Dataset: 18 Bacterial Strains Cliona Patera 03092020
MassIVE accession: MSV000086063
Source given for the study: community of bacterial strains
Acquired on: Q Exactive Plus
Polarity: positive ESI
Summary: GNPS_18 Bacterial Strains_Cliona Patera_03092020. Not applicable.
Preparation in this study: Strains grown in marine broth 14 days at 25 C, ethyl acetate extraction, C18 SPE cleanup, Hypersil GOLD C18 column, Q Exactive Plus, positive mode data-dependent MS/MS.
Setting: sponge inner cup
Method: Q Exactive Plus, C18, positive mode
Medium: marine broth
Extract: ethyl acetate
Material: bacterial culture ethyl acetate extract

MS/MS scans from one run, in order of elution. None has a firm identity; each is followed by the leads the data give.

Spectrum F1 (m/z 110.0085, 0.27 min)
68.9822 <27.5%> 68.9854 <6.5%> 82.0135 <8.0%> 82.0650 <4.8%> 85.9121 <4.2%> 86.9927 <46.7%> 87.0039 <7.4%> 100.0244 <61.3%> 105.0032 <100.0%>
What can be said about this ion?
Probably not a sample metabolite as such: magnesium adduct ion, MgC3H4NO2+.

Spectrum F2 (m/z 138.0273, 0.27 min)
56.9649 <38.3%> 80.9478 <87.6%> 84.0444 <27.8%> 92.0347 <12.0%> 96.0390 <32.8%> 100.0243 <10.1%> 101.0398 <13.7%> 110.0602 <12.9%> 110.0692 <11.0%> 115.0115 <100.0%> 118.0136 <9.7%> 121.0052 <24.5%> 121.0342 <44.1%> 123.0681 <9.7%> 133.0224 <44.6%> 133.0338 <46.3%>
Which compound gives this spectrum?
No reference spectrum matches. No formula scored well.

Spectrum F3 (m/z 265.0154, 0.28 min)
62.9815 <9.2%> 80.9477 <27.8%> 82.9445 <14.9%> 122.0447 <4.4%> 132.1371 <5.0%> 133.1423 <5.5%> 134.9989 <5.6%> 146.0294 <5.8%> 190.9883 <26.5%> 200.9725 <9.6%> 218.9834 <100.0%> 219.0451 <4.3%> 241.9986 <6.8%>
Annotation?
Likely inorganic or metal-containing ion.

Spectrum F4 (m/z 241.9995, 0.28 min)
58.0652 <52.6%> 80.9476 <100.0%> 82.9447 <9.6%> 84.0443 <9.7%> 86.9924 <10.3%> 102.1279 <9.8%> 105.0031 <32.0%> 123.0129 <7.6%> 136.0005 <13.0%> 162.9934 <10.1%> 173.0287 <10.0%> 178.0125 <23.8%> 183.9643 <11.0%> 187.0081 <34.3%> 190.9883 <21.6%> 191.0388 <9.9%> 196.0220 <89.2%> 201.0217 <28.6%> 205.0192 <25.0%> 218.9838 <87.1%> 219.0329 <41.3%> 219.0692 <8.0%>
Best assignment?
Likely inorganic or metal-containing ion. A better scan would help confirm this.

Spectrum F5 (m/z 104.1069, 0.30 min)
58.0652 <80.9%> [C3H8N+] 60.0808 <3.9%> [C3H10N+] 62.0600 <11.4%> [C2H8NO+] 69.0334 <7.8%> 72.0806 <88.8%> [C4H10N+] 86.0597 <9.5%> 86.0961 <16.7%> [C5H12N+] 87.0438 <34.7%> 87.1040 <29.4%> 104.1067 <100.0%> [C5H14NO+ precursor]
Identity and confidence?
Tentative composition C5H14NO+. This spectrum alone may not be enough to confirm it.

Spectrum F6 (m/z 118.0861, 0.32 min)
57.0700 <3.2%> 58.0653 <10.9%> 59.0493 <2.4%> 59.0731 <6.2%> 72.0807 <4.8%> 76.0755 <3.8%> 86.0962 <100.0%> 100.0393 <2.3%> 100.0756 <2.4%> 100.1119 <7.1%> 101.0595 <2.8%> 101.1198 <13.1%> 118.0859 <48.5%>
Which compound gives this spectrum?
Ion formula C5H12NO2+; adduct and structure open.

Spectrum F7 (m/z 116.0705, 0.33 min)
56.0496 <16.5%> [C3H6N+] 59.0493 <5.4%> [C3H7O+] 59.0605 <4.0%> 70.0650 <100.0%> [C4H8N+] 71.0490 <8.8%> [C4H7O+] 71.0602 <11.5%> 71.0683 <3.0%> 72.0443 <3.7%> 82.0285 <3.0%> 84.0442 <21.4%> [C4H6NO+] 84.0636 <7.6%> 93.0419 <2.5%> 98.0599 <5.0%> [C5H8NO+] 99.0449 <4.9%> [C5H7O2+] 99.0551 <30.5%> 100.0391 <5.6%> [C4H6NO2+] 116.0703 <32.8%> [C5H10NO2+ precursor]
Which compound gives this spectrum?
Tentatively Proline, O=C(O)C1CCCN1 (C5H9NO2, [M+H]+). Class: Carboxylic acids and derivatives.
Chance of each structure for C5H9NO2 [M+H]+: 0.67 Proline, O=C(O)C1CCCN1; 0.33 other

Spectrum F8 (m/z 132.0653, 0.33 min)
57.0336 <4.4%> [C3H5O+] 58.0653 <36.3%> [C3H8N+] 60.0556 <3.9%> 68.0494 <19.9%> [C4H6N+] 72.0443 <12.3%> [C3H6NO+] 72.0555 <11.0%> 72.0807 <30.6%> 74.0235 <13.0%> [C2H4NO2+] 86.0599 <74.5%> [C4H8NO+] 86.0962 <100.0%> 87.0440 <9.5%> [C4H7O2+] 87.0553 <12.5%> 87.0632 <3.9%> 90.0548 <23.6%> [C3H8NO2+] 90.0913 <60.3%> 100.1120 <14.1%> 114.0547 <4.6%> [C5H8NO2+] 114.0661 <4.3%> 115.0387 <4.7%> [C5H7O3+] 115.0501 <7.2%> 115.1352 <3.6%> 132.0651 <40.6%> [C5H10NO3+ precursor]
Identity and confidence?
Likely formula C5H9NO3 ([M+H]+, ion C5H10NO3+).

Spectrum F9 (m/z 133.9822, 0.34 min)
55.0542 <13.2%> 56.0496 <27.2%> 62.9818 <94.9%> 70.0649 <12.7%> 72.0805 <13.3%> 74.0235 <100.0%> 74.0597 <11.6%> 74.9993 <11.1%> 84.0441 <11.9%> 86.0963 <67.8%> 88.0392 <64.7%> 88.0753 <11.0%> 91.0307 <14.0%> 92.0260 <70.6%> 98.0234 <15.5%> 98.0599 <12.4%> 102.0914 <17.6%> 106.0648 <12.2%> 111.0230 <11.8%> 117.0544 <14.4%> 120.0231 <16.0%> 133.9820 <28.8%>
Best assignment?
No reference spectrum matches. No formula scored well.

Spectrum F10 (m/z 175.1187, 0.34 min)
59.0605 <100.0%> [C2H7N2+] 70.0651 <2.0%> 86.0599 <5.5%> [C4H8NO+] 87.0439 <12.1%> [C4H7O2+] 92.9002 <4.7%> 100.0390 <2.1%> 101.0596 <7.1%> 117.0654 <2.7%> 118.0859 <3.3%> 119.9874 <2.8%> 126.0546 <22.7%> 130.0494 <2.7%> 137.9977 <2.4%> 143.0813 <2.3%> 151.9373 <7.9%>
What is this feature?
Likely formula C6H14N4O2 ([M+H]+, ion C6H15N4O2+). Class: Carboxylic acids and derivatives.
Chance of each structure for C6H14N4O2 [M+H]+: 0.06 Hexanedihydrazide, NNC(=O)CCCCC(=O)NN; 0.04 Arginine, NC(N)=NCCCC(N)C(=O)O; 0.90 other

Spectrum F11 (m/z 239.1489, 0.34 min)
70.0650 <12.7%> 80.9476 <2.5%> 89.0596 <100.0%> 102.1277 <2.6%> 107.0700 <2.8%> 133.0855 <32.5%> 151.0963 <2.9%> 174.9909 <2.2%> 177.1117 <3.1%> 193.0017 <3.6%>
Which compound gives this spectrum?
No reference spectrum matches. No formula scored well. Small ions: 89.0596 C4H9O2+, 70.0650 C4H8N+.

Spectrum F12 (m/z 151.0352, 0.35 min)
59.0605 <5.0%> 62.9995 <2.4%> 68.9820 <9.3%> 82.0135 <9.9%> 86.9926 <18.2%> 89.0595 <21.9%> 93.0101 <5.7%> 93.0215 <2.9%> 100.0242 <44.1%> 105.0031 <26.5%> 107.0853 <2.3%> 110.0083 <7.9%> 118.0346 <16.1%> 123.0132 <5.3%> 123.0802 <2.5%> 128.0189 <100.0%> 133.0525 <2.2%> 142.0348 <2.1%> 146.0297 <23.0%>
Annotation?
Probably not a sample metabolite as such: magnesium adduct ion, MgC5H7N2O2+.

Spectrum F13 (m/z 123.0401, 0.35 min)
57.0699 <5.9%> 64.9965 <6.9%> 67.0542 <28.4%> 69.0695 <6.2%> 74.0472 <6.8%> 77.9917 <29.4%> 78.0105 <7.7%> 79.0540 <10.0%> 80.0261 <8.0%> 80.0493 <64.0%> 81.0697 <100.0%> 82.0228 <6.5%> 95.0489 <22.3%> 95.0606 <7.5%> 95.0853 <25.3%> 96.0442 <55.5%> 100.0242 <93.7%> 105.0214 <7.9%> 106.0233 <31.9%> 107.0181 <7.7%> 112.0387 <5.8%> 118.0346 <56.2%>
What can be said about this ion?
Probably not a sample metabolite as such: magnesium adduct ion, MgC4H7N2O+. A better scan would help confirm this.

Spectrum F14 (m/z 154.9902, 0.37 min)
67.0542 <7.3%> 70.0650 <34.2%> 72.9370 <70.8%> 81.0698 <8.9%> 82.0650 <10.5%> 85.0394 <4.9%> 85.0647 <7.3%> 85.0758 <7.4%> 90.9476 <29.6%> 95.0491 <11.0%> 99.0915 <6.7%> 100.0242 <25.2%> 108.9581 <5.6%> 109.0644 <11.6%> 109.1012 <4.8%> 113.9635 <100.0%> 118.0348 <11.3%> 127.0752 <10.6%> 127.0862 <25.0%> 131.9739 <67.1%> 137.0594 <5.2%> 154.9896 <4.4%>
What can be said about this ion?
Probably not a sample metabolite as such: iron adduct ion, FeC4H7N2O+.

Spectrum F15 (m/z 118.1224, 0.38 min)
55.0544 <2.0%> 57.0700 <11.3%> [C4H9+] 58.0653 <22.2%> [C3H8N+] 59.0493 <10.0%> [C3H7O+] 59.0731 <4.7%> 72.0443 <5.0%> 72.0807 <17.5%> [C4H10N+] 76.0393 <2.8%> 76.0755 <8.5%> [C3H10NO+] 86.0963 <100.0%> [C5H12N+] 100.0393 <11.4%> 100.0756 <8.0%> 100.1120 <8.8%> [C6H14N+] 101.0233 <5.8%> 101.0597 <14.4%> 101.1199 <14.2%> 118.1224 <56.6%> [C6H16NO+ precursor]
Which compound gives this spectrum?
Likely formula C6H15NO ([M+H]+, ion C6H16NO+).
Chance of each structure for C6H15NO [M+H]+: 0.23 N,N-diethylethanamine oxide, CC[N+]([O-])(CC)CC; 0.06 N-propylpropan-1-amine oxide, CCC[NH+]([O-])CCC; 0.71 other

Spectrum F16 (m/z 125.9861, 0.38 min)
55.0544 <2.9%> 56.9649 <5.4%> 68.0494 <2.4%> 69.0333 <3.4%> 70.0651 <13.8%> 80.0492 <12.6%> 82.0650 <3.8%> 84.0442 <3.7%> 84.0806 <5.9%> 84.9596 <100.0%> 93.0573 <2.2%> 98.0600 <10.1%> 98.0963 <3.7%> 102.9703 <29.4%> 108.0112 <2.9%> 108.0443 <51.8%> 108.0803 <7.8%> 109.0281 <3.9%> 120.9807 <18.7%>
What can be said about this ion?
Probably not a sample metabolite as such: calcium adduct ion, CaC3H4NO2+.

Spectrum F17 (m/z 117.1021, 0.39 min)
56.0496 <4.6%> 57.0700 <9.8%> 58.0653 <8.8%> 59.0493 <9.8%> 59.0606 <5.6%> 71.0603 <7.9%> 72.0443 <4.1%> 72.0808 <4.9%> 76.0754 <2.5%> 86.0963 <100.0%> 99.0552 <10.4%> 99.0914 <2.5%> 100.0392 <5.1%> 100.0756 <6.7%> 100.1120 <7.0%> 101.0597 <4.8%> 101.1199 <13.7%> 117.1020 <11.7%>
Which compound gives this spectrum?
Likely formula C5H12N2O ([M+H]+, ion C5H13N2O+).

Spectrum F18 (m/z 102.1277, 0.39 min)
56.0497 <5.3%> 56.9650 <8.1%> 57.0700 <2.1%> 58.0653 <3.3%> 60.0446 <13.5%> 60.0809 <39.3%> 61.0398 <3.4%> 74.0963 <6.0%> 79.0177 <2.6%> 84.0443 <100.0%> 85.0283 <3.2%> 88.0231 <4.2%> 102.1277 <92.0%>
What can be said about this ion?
Tentative composition C6H16N+. This spectrum alone may not be enough to confirm it.

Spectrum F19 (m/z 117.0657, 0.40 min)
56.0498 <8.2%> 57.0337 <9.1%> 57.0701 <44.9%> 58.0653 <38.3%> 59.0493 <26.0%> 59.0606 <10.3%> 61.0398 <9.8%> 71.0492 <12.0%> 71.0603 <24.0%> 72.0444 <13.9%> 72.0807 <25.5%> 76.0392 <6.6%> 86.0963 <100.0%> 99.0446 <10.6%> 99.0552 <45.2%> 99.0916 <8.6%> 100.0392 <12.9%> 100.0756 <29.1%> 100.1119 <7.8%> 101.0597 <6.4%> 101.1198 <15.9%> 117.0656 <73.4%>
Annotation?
Likely formula C4H8N2O2 ([M+H]+, ion C4H9N2O2+).

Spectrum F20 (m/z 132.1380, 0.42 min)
57.0335 <3.1%> 58.0653 <27.2%> [C3H8N+] 72.0443 <5.6%> 72.0807 <41.7%> [C4H10N+] 73.0885 <4.1%> 86.0597 <3.6%> 86.0963 <100.0%> [C5H12N+] 87.0440 <17.5%> 90.0547 <2.4%> 90.0913 <84.4%> [C4H12NO+] 100.1121 <13.5%> [C6H14N+] 115.0388 <3.6%> 115.0751 <6.2%> 115.1354 <2.6%> 116.0259 <2.2%> 122.0189 <2.3%> 132.1380 <89.6%> [C7H18NO+ precursor]
Annotation?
Likely formula C7H17NO ([M+H]+, ion C7H18NO+). Class: Organonitrogen compounds.
Chance of each structure for C7H17NO [M+H]+: 0.13 N-methyl-N-propylpropan-1-amine oxide, CCC[N+](C)([O-])CCC (in silico); 0.87 other

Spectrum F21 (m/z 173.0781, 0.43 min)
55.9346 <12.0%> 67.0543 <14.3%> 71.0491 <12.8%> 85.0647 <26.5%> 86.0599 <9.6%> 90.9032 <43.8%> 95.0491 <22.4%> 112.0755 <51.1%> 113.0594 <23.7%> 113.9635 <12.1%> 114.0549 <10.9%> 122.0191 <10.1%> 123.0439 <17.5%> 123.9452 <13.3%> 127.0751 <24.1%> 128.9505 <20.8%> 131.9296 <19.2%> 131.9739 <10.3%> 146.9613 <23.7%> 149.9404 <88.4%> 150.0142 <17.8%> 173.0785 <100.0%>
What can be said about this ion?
Tentative composition C6H14NaO4+. Another ion of the same compound would help confirm this. Some main peaks are unassigned, so the spectrum may be mixed.

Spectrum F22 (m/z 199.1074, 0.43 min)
70.0651 <4.4%> [C4H8N+] 72.0443 <4.7%> [C3H6NO+] 84.0443 <10.9%> [C4H6NO+] 86.0600 <5.4%> [C4H8NO+] 90.0549 <5.6%> [C3H8NO2+] 95.0492 <6.0%> [C6H7O+] 95.0854 <4.8%> [C7H11+] 98.0600 <5.7%> [C5H8NO+] 102.0549 <6.0%> [C4H8NO2+] 109.0758 <10.3%> [C6H9N2+] 112.0755 <5.9%> [C6H10NO+] 113.0595 <14.3%> [C6H9O2+] 131.9741 <11.3%> 137.0959 <4.9%> 139.0866 <4.6%> [C7H11N2O+] 141.0659 <4.8%> [C6H9N2O2+] 141.1020 <25.8%> [C7H13N2O+] 149.9849 <6.0%> 155.0818 <6.7%> [C7H11N2O2+] 159.9692 <4.9%> 169.0970 <100.0%> [C8H13N2O2+] 187.1074 <30.4%>
What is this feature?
Likely formula C9H14N2O3 ([M+H]+, ion C9H15N2O3+).
